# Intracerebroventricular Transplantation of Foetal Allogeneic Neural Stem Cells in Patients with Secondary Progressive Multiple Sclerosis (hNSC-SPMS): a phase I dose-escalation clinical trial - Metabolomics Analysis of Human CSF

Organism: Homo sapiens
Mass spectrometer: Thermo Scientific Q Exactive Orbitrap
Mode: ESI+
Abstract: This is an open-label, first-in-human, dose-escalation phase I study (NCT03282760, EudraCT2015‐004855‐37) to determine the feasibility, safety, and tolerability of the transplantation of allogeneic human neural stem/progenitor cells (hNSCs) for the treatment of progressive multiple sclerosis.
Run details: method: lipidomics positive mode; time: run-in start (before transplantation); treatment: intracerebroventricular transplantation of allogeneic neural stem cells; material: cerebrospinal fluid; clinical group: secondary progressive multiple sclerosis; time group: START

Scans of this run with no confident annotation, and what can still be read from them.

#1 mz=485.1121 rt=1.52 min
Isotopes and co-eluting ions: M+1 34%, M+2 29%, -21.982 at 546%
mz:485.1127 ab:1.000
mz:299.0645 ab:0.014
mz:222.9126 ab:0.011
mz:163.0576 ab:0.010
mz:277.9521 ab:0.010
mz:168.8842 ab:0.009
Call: Best ion formula, uncertain: C23H21F3N2NaO3S+. This ion alone may not settle the call.

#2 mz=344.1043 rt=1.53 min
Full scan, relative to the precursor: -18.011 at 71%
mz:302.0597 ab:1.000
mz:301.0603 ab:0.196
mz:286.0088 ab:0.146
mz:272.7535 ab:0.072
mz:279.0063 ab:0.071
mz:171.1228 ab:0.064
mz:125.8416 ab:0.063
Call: Ranked ion formulas (unconfirmed): C18H19NO4P+ (score 0.09, explains 35%).

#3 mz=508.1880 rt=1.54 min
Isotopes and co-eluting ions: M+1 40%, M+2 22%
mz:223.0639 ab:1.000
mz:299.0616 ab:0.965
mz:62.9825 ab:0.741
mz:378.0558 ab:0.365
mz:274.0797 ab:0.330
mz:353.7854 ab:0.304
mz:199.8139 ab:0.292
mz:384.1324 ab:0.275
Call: Likely siloxane background ion. This scan alone may not settle the call. Confidence 0.93.

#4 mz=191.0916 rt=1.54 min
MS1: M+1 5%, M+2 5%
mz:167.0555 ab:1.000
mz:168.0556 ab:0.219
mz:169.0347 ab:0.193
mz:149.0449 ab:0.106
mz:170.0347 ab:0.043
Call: Likely siloxane background ion. Confidence 0.95.

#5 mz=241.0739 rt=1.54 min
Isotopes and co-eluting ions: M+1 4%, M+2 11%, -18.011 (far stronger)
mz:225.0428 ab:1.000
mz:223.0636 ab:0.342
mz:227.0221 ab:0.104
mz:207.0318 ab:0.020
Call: Likely siloxane background ion. Confidence 0.95.

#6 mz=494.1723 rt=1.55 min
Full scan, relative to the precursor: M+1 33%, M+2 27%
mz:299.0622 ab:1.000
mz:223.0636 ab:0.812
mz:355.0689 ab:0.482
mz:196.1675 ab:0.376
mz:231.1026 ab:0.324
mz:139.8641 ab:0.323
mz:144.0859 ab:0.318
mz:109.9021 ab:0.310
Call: Likely siloxane background ion. This scan alone may not settle the call. Confidence 0.93.

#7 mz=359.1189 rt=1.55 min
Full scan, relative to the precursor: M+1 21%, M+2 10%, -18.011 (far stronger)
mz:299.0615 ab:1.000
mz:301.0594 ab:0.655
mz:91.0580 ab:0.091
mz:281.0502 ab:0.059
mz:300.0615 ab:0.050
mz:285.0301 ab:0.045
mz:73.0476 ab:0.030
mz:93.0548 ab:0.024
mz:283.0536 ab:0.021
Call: Likely siloxane background ion. Confidence 0.95.

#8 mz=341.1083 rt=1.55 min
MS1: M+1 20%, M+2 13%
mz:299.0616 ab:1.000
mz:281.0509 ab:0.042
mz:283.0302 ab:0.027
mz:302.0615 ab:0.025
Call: Likely siloxane background ion. Confidence 0.95.

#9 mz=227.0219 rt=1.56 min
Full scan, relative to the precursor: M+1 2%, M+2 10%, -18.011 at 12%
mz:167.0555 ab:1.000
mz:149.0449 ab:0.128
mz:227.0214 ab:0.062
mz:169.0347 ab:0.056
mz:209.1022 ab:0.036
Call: Likely siloxane background ion. Confidence 0.95.

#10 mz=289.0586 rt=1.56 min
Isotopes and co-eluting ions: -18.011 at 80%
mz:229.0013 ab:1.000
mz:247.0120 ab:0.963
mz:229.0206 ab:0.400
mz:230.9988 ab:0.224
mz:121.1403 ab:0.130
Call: Best ion formula, uncertain: C11H14ClN2O5+. This scan alone may not settle the call. Confidence 0.79.
Assigned peaks: 229.0013 = C8H6ClN2O4+; 247.0120 = C8H8ClN2O5+

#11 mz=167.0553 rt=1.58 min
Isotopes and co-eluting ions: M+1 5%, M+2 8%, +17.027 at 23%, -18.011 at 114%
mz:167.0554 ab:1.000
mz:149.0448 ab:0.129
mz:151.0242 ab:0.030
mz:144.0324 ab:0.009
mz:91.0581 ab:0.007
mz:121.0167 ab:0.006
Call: C5H11O6+; most likely C5H10O6 as [M+H]+. No structure assigned. Confidence 0.73.
Assigned peaks: 149.0448 = C5H9O5+; 151.0242 = C4H7O6+; 167.0554 = precursor
Chance of each structure for C5H10O6 [M+H]+: Xylonic acid, O=C(O)C(O)C(O)C(O)CO: 0.43; Xylan,Birch, OC1OC(O)C(O)C(O)C1O: 0.05; not listed: 0.52

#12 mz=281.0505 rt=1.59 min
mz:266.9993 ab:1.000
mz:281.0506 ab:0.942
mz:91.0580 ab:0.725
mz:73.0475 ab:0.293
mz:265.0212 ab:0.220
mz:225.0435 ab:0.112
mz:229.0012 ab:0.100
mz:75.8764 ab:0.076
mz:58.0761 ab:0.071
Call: Likely siloxane background ion. Confidence 0.95.

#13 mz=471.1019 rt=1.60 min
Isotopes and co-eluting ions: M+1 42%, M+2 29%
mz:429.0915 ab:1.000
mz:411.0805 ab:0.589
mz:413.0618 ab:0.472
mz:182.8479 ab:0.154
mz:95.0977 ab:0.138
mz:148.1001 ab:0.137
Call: Likely siloxane background ion. Confidence 0.95.

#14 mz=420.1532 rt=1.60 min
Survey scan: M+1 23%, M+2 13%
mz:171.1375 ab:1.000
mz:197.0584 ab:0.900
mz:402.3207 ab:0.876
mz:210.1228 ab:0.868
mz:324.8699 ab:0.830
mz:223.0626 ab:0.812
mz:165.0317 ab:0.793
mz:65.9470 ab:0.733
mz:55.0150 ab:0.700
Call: Best ion formula, uncertain: C21H23N3NaO5+. This scan alone may not settle the call. Confidence 0.82.
Assigned peaks: 55.0150 = CH4NaO+; 165.0317 = C10H6NaO+; 197.0584 = C11H10NaO2+; 223.0626 = C14H9NO2+•
Chance of each structure for C21H23N3O5 [M+Na]+: Abexinostat, CN(C)Cc1c(C(=O)NCCOc2ccc(C(=O)NO)cc2)oc2ccccc12: 0.10; not listed: 0.90

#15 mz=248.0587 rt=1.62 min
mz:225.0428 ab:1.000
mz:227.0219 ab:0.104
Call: Likely siloxane background ion. Confidence 0.95.

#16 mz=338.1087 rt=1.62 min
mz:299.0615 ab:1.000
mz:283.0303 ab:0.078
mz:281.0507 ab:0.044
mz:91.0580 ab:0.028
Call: Likely siloxane background ion. Confidence 0.95.

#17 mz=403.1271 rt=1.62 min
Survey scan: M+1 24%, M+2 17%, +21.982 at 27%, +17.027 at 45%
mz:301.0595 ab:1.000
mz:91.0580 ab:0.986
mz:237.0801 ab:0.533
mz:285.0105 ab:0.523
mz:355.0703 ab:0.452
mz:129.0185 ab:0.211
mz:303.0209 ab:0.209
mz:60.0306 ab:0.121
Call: Best ion formula, uncertain: C21H20N2NaO5+. This ion alone may not settle the call. Confidence 0.77.
Assigned peaks: 129.0185 = C5H5O4+; 237.0801 = C15H11NO2+•; 301.0595 = C16H10N2NaO3+

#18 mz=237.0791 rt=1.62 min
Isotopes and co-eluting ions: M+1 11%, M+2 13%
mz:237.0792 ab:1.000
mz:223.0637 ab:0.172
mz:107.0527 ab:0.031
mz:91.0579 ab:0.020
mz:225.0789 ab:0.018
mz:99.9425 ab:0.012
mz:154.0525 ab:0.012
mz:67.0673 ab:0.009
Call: Likely siloxane background ion. Confidence 0.95.

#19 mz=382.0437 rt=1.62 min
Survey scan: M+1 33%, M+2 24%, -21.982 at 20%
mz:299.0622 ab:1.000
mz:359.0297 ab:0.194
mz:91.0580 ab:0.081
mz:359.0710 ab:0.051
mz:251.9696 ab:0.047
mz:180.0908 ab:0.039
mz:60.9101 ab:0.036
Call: Likely siloxane background ion. Confidence 0.95.

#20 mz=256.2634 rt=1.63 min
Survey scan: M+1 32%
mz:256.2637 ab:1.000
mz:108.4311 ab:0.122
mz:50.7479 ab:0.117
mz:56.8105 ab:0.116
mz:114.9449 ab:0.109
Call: Best ion formula, uncertain: C16H34NO+. This scan alone may not settle the call.

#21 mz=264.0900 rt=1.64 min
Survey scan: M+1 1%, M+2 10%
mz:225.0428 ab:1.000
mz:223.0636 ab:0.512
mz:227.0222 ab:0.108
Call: Likely siloxane background ion. Confidence 0.95.

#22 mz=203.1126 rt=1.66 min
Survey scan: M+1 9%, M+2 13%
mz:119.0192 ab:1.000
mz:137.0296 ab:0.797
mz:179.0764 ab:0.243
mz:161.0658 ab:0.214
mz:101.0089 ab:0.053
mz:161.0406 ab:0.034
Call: Likely magnesium adduct ion: MgC8H19O4+. Confidence 0.80.
